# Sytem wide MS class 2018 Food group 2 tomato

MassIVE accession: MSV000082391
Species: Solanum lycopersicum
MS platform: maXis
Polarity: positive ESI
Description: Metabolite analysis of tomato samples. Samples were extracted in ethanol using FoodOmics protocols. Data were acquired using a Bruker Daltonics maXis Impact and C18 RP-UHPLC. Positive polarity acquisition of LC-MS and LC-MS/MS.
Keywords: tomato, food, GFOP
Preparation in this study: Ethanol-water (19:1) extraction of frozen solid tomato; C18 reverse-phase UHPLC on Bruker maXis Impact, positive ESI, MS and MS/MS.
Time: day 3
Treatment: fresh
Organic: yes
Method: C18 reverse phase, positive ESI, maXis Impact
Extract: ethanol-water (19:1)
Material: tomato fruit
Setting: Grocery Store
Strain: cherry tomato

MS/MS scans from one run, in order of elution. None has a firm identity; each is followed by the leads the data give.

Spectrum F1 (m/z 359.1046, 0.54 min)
261.128 <1000>(C11H21N2O3S+ (*CC(C)(C)C(O)C(=O)NCCC(=O)NCCS)) 132.049 <452>(C5H10NOS+ (*CCC(=O)NCCS)) 142.086 <402>(C7H12NO2+) 159.060 <210>(C6H11N2OS+) 160.076 <140>(C10H10NO+ (CH14NO6PS lost)) 243.116 <100> 184.097 <91>(C9H14NO3+ (C2H10NO4PS lost)) 120.083 <79> 88.023 <73> 124.075 <70>(C7H10NO+) 141.065 <61> 262.129 <60> 175.055 <57>(C6H11N2O2S+ (*C(=O)NCCC(=O)NCCS)) 114.037 <41>(C5H8NS+) 263.128 <39> 85.066 <38> 130.088 <38> 235.077 <32>
Interpretation: [M+H]+ of C11H23N2O7PS, probably Phosphopantetheine, CC(C)(COP(=O)(O)O)C(O)C(=O)NCCC(=O)NCCS.
Ranked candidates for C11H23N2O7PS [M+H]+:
- Phosphopantetheine, CC(C)(COP(=O)(O)O)C(O)C(=O)NCCC(=O)NCCS 81%
- not listed 19%

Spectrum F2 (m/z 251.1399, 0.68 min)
163.040 <1000>(C9H7O3+ caffeoyl acylium) 135.045 <384>(C8H7O2+ (*C=Cc1ccc(O)c(O)c1)) 145.029 <221> 117.035 <130>(C8H5O+ (C5H14N2O2 lost)) 164.047 <67> 89.040 <48>(C7H5+ (C6H14N2O3 lost)) 136.045 <24>
Interpretation: [M+H]+ of C13H18N2O3, probably Caffeoyl putrescin, NCCCCNC(=O)C=Cc1ccc(O)c(O)c1.
Ranked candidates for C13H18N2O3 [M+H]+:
- Caffeoyl putrescin, NCCCCNC(=O)C=Cc1ccc(O)c(O)c1 88%
- not listed 12%

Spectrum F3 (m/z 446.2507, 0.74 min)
284.198 <1000>(C14H26N3O3+ (C6H10O5 lost)) 266.188 <954>(C14H24N3O2+ (C6H12O6 lost)) 142.097 <426>(C6H12N3O+) 248.175 <252>(C14H22N3O+ (C6H14O7 lost)) 267.188 <223>(C18H23N2+ (C2H13NO8 lost)) 124.088 <161>(C6H10N3+) 285.198 <161>(C18H25N2O+ (C2H11NO7 lost)) 125.074 <136> 303.134 <104>(C13H21NO7+•) 446.248 <98>(C20H36N3O8+ (precursor)) 107.059 <70> 141.052 <61>(C2H9N2O5+) 179.048 <61> 243.044 <54>
Interpretation: Likely formula C20H35N3O8 ([M+H]+, ion C20H36N3O8+).

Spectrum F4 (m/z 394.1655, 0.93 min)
162.022 <1000> 116.017 <294>(C4H6NOS+) 144.011 <269>(C5H6NO2S+) 145.067 <230> 248.095 <187>(C10H18NO4S+ (C5H10N2O3 lost)) 319.134 <127>(C13H23N2O5S+ (C2H5NO2 lost)) 188.071 <92>(C11H10NO2+) 127.060 <77> 129.065 <63> 265.124 <53>(C10H21N2O4S+ (C5H7NO3 lost)) 146.061 <52>(C9H8NO+) 205.101 <51>(C8H17N2O2S+ (C7H11NO5 lost)) 164.019 <45>(C4H6NO6+)
Interpretation: [M+H]+ of C15H27N3O7S; a weak lead is CCCC(O)CSCC(NC(=O)CCC(N)C(=O)O)C(=O)NCC(=O)O or something close to it. Likely class: Carboxylic acids and derivatives.
Ranked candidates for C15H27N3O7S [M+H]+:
- NC(CCC(=O)NC(CSCCCCCO)C(=O)NCC(=O)O)C(=O)O 9%
- CC(C)(CCO)SCC(NC(=O)CCC(N)C(=O)O)C(=O)NCC(=O)O 9%
- CCCC(O)CSCC(NC(=O)CCC(N)C(=O)O)C(=O)NCC(=O)O 5%
- not listed 77%

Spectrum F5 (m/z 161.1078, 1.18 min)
144.080 <1000>(C10H10N+ (NH3 lost)) 143.074 <500>(C10H9N+•) 117.068 <224> 115.055 <222>(C9H7+ (CH6N2 lost)) 145.084 <108> 155.061 <93> 91.054 <61>(C7H7+ (C3H6N2 lost)) 116.059 <57> 128.051 <52> 103.056 <51>(C8H7+ (C2H6N2 lost)) 142.063 <34> 118.067 <31> 127.059 <22> 146.058 <12> 89.039 <12> 90.047 <12>
Interpretation: [M+H]+ of C10H12N2, probably Tryptamine, NCCc1c[nH]c2ccccc12.
Ranked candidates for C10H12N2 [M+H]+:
- Tryptamine, NCCc1c[nH]c2ccccc12 83%
- not listed 17%

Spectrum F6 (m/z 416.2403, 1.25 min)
254.187 <1000>(C13H24N3O2+ (C6H10O5 lost)) 236.178 <381>(C15H24O2+•) 112.087 <339>(C5H10N3+) 95.061 <217>(C5H7N2+) 255.193 <148> 237.182 <77> 218.168 <59> 113.091 <55> 416.239 <42>(C19H34N3O7+ (precursor))
Interpretation: Likely formula C19H33N3O7 ([M+H]+, ion C19H34N3O7+).

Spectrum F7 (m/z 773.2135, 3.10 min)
303.051 <1000>(C15H11O7+) 465.104 <356>(C21H21O12+) 304.054 <186> 466.107 <96> 305.056 <20> 627.156 <16> 467.110 <16> 85.029 <13> 129.053 <12>
Interpretation: [M+H]+ of C33H40O21; a weak lead is CC1OC(OCC2OC(Oc3cc(O)c4c(=O)c(OC5OC(CO)C(O)C(O)C5O)c(-c5ccc(O)c(O)c5)oc4c3)C(O)C(O)C2O)C(O)C(O)C1O or something close to it.

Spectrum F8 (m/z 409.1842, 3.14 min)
409.185 <1000>(C19H30NaO8+ (precursor)) 149.099 <47> 203.056 <45>(C8H11O6+) 191.108 <45>(C12H15O2+) 367.111 <43> 229.120 <37>(C13H18NaO2+ (C6H12O6 lost)) 164.106 <35>
Interpretation: Ion formula probably C19H30NaO8+.
